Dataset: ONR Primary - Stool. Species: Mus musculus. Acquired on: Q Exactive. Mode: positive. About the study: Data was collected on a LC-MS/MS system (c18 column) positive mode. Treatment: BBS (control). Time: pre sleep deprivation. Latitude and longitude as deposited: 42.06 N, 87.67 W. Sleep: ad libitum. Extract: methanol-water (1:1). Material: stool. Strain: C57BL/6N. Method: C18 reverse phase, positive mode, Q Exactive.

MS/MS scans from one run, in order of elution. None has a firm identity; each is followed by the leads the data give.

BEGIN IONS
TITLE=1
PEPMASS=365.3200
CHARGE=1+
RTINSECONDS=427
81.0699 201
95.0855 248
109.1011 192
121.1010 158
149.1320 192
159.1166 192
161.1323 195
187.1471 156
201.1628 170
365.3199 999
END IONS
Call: Ion formula probably C27H41+. Estimated probability 0.88.
Fragment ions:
m/z 81.0699 C6H9+
m/z 95.0855 C7H11+
m/z 109.1011 C8H13+
m/z 121.1010 C9H13+
m/z 149.1320 C11H17+
m/z 159.1166 C12H15+
m/z 161.1323 C12H17+
m/z 187.1471 C14H19+ (C13H22 lost)
m/z 201.1628 C15H21+ (C12H20 lost)
m/z 365.3199 C27H41+ precursor

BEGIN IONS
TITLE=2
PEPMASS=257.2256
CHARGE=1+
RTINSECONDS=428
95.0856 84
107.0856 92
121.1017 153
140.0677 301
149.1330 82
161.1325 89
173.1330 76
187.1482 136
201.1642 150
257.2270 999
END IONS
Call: Composition C19H29+; not identified further. Estimated probability 0.95.
Fragment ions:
m/z 95.0856 C7H11+ (C12H18 lost)
m/z 107.0856 C8H11+ (C11H18 lost)
m/z 121.1017 C9H13+ (C10H16 lost)
m/z 149.1330 C11H17+ (C8H12 lost)
m/z 161.1325 C12H17+ (C7H12 lost)
m/z 173.1330 C13H17+ (C6H12 lost)
m/z 187.1482 C14H19+ (C5H10 lost)
m/z 201.1642 C15H21+ (C4H8 lost)
m/z 257.2270 C19H29+ precursor

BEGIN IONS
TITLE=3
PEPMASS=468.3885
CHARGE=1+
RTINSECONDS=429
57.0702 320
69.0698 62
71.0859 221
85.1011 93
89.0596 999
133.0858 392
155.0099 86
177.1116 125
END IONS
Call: Tentatively Hexaethylene glycol monododecyl ether, CCCCCCCCCCCCOCCOCCOCCOCCOCCOCCO or a related isomer (C24H50O7, [M+NH4]+). Class: Organooxygen compounds. Estimated probability 0.55.
Fragment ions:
m/z 57.0702 C4H9+
m/z 69.0698 C5H9+
m/z 71.0859 C5H11+
m/z 85.1011 C6H13+
Structure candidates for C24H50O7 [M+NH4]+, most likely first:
Hexaethylene glycol monododecyl ether, CCCCCCCCCCCCOCCOCCOCCOCCOCCOCCO: 55%
other: 45%

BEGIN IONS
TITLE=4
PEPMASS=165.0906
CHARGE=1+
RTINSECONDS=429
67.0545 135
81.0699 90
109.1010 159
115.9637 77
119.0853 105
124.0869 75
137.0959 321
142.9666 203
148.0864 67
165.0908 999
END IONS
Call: [M+H]+ of C10H12O2; best candidate, uncertain: Duroquinone, CC1=C(C)C(=O)C(C)=C(C)C1=O. Estimated probability 0.59.
Fragment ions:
m/z 67.0545 C5H7+ (C5H6O2 lost)
m/z 81.0699 C6H9+ (C4H4O2 lost)
m/z 109.1010 C8H13+ (C2O2 lost)
m/z 119.0853 C9H11+ (CH2O2 lost)
m/z 137.0959 C9H13O+ (CO lost)
m/z 165.0908 C10H13O2+ precursor
Structure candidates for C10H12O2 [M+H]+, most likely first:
Duroquinone, CC1=C(C)C(=O)C(C)=C(C)C1=O: 59%
CC1=C2CCC(C)C=C2OC1=O: 4%
other: 37%

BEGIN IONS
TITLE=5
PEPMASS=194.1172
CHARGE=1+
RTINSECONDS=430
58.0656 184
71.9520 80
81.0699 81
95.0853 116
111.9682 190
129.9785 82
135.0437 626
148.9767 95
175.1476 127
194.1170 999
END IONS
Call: Likely formula C11H15NO2 ([M+H]+, ion C11H16NO2+). Estimated probability 0.78.
Fragment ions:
m/z 58.0656 C3H8N+ (C8H8O2 lost)
m/z 81.0699 C6H9+ (C5H7NO2 lost)
m/z 95.0853 C7H11+ (C4H5NO2 lost)
m/z 135.0437 C8H7O2+ (C3H9N lost)
m/z 194.1170 C11H16NO2+ precursor

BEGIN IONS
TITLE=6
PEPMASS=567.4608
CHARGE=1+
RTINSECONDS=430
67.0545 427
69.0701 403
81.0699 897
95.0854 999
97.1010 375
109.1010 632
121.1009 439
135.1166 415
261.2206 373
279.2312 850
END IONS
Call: Ion formula probably C34H63O6+. Estimated probability 0.53.
Fragment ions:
m/z 67.0545 C5H7+
m/z 69.0701 C5H9+
m/z 81.0699 C6H9+
m/z 95.0854 C7H11+
m/z 97.1010 C7H13+
m/z 109.1010 C8H13+
m/z 121.1009 C9H13+
m/z 135.1166 C10H15+
m/z 261.2206 C18H29O+
m/z 279.2312 C18H31O2+

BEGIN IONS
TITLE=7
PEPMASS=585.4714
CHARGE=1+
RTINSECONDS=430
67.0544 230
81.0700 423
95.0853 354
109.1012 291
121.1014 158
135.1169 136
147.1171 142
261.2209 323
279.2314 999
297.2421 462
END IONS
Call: Ion formula probably C34H65O7+.
Fragment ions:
m/z 67.0544 C5H7+
m/z 81.0700 C6H9+
m/z 95.0853 C7H11+
m/z 109.1012 C8H13+
m/z 121.1014 C9H13+
m/z 135.1169 C10H15+
m/z 147.1171 C11H15+
m/z 261.2209 C18H29O+
m/z 279.2314 C18H31O2+
m/z 297.2421 C18H33O3+

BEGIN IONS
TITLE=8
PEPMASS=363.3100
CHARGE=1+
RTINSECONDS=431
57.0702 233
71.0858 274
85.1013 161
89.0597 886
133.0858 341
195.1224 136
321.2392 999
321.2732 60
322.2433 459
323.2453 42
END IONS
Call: Composition C20H43O5+; not identified further. Class: Organooxygen compounds. Estimated probability 0.99.
Fragment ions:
m/z 57.0702 C4H9+
m/z 71.0858 C5H11+
m/z 85.1013 C6H13+
m/z 195.1224 C8H19O5+ (C12H24 lost)

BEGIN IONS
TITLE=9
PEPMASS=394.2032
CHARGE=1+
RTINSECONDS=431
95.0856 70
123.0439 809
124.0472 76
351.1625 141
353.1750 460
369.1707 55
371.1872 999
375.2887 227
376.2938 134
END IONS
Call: Low-mass fragments fit 123.0439 C7H7O2+, 95.0856 C7H11+. No formula scored well. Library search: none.

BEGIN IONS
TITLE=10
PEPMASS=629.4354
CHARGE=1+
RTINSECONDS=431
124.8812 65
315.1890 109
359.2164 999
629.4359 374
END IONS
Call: Ion formula probably C32H58N6NaO5+. Estimated probability 0.52.
Fragment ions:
m/z 359.2164 C16H28N6NaO2+
m/z 629.4359 C32H58N6NaO5+ precursor
Structure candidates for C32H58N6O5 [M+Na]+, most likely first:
Tasidotin, CC(C)C(NC(=O)C(C(C)C)N(C)C)C(=O)N(C)C(C(=O)N1CCCC1C(=O)N1CCCC1C(=O)NC(C)(C)C)C(C)C: 27%
other: 73%

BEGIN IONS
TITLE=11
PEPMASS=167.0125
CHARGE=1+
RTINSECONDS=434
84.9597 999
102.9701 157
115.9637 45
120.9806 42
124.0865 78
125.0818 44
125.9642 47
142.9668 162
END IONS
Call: Reads as inorganic or metal-containing ion. Estimated probability 0.80.

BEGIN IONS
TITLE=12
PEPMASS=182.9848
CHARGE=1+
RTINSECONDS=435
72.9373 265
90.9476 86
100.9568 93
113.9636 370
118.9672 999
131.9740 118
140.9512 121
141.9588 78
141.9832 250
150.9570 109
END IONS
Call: Reads as inorganic or metal-containing ion. Estimated probability 0.80.

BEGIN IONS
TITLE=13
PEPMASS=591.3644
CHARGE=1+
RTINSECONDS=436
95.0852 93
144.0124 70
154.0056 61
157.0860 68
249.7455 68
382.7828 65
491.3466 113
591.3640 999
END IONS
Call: Ion formula probably C35H52NaO6+. This scan alone may not settle the call.

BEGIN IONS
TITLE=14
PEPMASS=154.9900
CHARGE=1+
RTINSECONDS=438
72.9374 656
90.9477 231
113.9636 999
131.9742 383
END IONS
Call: Reads as inorganic or metal-containing ion. Estimated probability 0.80.

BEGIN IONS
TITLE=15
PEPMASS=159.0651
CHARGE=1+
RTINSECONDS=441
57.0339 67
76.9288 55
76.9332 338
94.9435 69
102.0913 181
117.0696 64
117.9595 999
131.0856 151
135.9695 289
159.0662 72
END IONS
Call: Reads as inorganic or metal-containing ion. Estimated probability 0.80.
